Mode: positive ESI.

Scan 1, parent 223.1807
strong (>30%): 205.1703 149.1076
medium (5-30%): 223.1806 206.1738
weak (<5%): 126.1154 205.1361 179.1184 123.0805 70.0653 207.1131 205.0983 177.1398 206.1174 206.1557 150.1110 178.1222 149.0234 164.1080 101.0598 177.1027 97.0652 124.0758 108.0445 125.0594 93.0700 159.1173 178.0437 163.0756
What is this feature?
Neutral losses: H2O to 205.1703. Likely formula C13H22N2O ([M+H]+, ion C13H23N2O+). Retention time: 153 s.

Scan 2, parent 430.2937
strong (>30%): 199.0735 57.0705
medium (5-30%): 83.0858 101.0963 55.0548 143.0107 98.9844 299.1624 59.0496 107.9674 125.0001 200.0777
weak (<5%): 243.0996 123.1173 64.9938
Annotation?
Tentative composition C19H45NO7P+. Retention time: 360 s.

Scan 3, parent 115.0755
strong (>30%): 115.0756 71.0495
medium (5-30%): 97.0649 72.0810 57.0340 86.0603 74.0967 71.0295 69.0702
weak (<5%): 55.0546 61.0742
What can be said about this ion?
Neutral losses: H2O to 97.0649, CH2O2 to 69.0702, C2H4O2 to 55.0546. Likely formula C6H10O2 ([M+H]+, ion C6H11O2+). Retention time: 339 s.
Candidates for C6H10O2 [M+H]+, with the chance of each: 2,3-hexanedione, CCCC(=O)C(C)=O (0.19); Hexane-2,5-dione, CC(=O)CCC(C)=O (0.08); ethenyl butanoate, C=COC(=O)CCC (0.05); not listed (0.68)

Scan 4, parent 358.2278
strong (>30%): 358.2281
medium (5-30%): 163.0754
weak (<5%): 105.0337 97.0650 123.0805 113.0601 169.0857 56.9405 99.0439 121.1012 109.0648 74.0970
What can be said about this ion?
Low-mass fragments fit 113.0601 C6H9O2+, 97.0650 C6H9O+. Retention time: 288 s.

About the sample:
Organism or sample type: Homo sapiens
Mass spectrometer: Q Exactive
Study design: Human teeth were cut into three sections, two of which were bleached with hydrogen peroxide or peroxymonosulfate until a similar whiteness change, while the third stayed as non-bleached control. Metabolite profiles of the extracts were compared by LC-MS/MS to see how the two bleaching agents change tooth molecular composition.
Material: tooth crown (enamel and dentin)
Method: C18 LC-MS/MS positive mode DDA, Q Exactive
Treatment: hydrogen peroxide bleaching
Dataset: phase 3 300 human teeth samples
Tags: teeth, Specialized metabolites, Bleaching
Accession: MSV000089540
